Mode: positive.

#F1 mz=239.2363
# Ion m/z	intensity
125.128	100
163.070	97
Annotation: Best ion formula, uncertain: C16H31O+. Another ion of the same compound would help confirm this. RT = 229 s

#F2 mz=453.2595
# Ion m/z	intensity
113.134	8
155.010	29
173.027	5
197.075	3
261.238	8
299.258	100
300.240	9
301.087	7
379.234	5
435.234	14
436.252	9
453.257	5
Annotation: A weak lead: LPG 15:0, C21H43O9P, [M+H-H2O]+. RT = 335 s

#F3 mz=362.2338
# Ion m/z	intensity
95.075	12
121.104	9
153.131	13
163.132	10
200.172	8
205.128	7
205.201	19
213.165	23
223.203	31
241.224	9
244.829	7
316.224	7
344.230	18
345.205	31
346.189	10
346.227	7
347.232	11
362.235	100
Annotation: Precursor loses NH3 to 345.205. Fragments with one fitting formula: 163.132 C8H19O3+. RT = 307 s

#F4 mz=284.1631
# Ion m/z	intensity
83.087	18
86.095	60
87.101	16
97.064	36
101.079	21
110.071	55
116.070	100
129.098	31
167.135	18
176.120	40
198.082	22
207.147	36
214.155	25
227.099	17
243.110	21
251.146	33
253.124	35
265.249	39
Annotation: Best ion formula, uncertain: C18H22NO2+. Some main peaks are unassigned, so the spectrum may be mixed. RT = 127 s

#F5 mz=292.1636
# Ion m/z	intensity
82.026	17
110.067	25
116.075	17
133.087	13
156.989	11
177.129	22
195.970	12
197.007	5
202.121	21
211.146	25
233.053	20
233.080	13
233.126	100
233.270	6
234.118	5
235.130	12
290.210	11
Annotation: Ranked ion formulas (unconfirmed): C15H22N3O3+ 0.08. RT = 155 s

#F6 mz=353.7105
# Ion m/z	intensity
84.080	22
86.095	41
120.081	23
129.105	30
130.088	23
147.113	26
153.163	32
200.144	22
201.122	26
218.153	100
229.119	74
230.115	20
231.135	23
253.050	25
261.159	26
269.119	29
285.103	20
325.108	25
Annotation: Fragments with one fitting formula: 153.163 C11H21+, 86.095 C5H12N+, 84.080 C5H10N+. Commonly read as 86.095 (leucine or isoleucine immonium), 84.080 (lysine or pipecolate immonium), though other structures fit. RT = 170 s

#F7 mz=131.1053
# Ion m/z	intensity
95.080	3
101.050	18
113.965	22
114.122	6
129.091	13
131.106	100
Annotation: Best ion formula, uncertain: C7H15O2+. RT = 235 s

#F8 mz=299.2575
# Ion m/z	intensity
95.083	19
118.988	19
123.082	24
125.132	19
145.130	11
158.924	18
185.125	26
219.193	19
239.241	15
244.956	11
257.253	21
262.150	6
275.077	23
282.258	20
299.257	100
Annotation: Best ion formula, uncertain: C18H35O3+. This spectrum alone may not be enough to confirm it. Some main peaks are unassigned, so the spectrum may be mixed. RT = 335 s

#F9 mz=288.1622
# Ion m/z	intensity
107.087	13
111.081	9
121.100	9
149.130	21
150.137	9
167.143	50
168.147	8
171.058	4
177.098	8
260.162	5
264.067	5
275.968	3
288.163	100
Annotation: Best ion formula, uncertain: C14H26NO3S+. RT = 307 s

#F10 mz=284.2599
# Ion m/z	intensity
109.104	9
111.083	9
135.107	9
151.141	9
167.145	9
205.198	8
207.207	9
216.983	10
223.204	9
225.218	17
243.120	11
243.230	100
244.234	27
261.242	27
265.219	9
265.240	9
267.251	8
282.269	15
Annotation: Best ion formula, uncertain: C17H34NO2+. This scan alone may not settle the call. RT = 433 s

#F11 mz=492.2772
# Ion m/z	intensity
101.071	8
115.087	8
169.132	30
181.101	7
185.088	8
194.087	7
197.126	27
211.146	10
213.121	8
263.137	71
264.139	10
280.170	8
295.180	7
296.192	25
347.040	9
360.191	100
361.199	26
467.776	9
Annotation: Fragments with one fitting formula: 115.087 C5H11N2O+, 101.071 C4H9N2O+. RT = 206 s

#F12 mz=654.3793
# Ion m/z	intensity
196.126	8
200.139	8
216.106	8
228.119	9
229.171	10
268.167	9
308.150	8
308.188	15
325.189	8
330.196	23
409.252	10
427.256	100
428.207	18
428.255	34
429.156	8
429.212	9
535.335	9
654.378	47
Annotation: Best ion formula, uncertain: C30H52N7O9+. RT = 168 s.
Structure candidates for C30H51N7O9 [M+H]+, most likely first: 20% CCC(C)C(NC(=O)C(N)CC(N)=O)C(=O)N1CCCC1C(=O)N1CCCC1C(=O)NC(CC(C)C)C(=O)NC(C(=O)O)C(C)O; 7% CC(C)CC(NC(=O)C1CCCN1C(=O)C1CCCN1C(=O)C(CC(C)C)NC(=O)C(N)CC(N)=O)C(=O)NC(C(=O)O)C(C)O; 73% none of these

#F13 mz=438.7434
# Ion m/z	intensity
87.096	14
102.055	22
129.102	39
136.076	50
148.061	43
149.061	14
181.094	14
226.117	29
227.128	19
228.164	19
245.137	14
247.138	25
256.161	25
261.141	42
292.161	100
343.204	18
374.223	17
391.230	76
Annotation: Fragments with one fitting formula: 102.055 C4H8NO2+. RT = 159 s

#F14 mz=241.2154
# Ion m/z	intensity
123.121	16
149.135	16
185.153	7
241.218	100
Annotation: Precursor loses C4H8 to 185.153. Best ion formula, uncertain: C15H29O2+. RT = 425 s

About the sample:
Sample origin: Staphylococcus aureus
Instrument: maXis
Clinical group: atopic dermatitis
Material: bacterial isolate extract
Extract: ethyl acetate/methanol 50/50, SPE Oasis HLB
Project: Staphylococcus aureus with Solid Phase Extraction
